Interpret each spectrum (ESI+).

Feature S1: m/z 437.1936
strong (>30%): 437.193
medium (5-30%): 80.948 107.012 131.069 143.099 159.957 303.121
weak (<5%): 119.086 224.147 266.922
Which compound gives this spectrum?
Ion formula probably C24H30NaO6+. Retention time: 365 s.

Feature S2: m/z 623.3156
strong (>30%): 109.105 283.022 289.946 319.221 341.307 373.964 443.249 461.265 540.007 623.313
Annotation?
The ion is C27H53NaO12P+. This scan alone may not settle the call. Retention time: 425 s.

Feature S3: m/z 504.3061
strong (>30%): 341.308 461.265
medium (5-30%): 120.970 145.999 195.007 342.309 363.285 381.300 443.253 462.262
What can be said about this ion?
A weak lead: LPE 18:0, C23H48NO7P, [M+Na]+. Estimated probability 0.60. Retention time: 442 s.
Fragment ions: 462.262 = C20H42NNaO7P+ (loss of C3H6); 461.265 = C21H43NaO7P+ (loss of C2H5N); 443.253 = C21H41NaO6P+ (loss of C2H7NO); 381.300 = C21H42NaO4+; 363.285 = C21H40NaO3+; 341.308 = C21H41O3+; 145.999 = C4H5NO3P+

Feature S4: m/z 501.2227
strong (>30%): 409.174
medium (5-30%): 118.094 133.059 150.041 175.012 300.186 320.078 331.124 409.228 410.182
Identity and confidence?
No confident formula. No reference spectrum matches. Retention time: 361 s.

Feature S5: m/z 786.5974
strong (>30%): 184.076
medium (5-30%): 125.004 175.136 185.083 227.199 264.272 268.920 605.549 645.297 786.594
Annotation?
Ion formula probably C44H85NO8P+. Estimated probability 0.78. Retention time: 427 s.
Fragment ions: 786.594 = C44H85NO8P+ precursor; 605.549 = C39H73O4+; 184.076 = C12H10NO+

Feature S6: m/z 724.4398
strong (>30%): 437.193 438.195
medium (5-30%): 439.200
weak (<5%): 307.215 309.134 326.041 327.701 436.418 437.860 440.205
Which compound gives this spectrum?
Candidate ion formulas, none certain: C35H67NO12P+, score 0.28. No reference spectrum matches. Retention time: 367 s.

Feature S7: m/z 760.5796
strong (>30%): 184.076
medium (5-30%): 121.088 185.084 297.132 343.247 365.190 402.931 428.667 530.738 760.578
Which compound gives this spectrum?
A weak lead: PC 34:1, C42H82NO8P, [M+H]+. This scan alone may not settle the call. Estimated probability 0.63. Retention time: 395 s.
Fragment ions: 760.578 = C42H83NO8P+ precursor; 343.247 = C19H35O5+; 184.076 = C12H10NO+

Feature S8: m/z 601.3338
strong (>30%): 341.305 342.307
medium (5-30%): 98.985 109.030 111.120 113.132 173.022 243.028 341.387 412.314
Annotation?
Probably LPI 18:0, C27H53O12P, as [M+H]+. Estimated probability 0.74. Retention time: 425 s.
Fragment ions: 341.305 = C21H41O3+; 113.132 = C8H17+; 98.985 = H4O4P+

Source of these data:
Study organism: Homo sapiens
Mass spectrometer: maXis
Preparation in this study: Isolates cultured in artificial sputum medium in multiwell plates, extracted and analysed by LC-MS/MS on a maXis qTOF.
Material: culture
Medium: artificial sputum medium
Dataset: CF Strains ASM Media
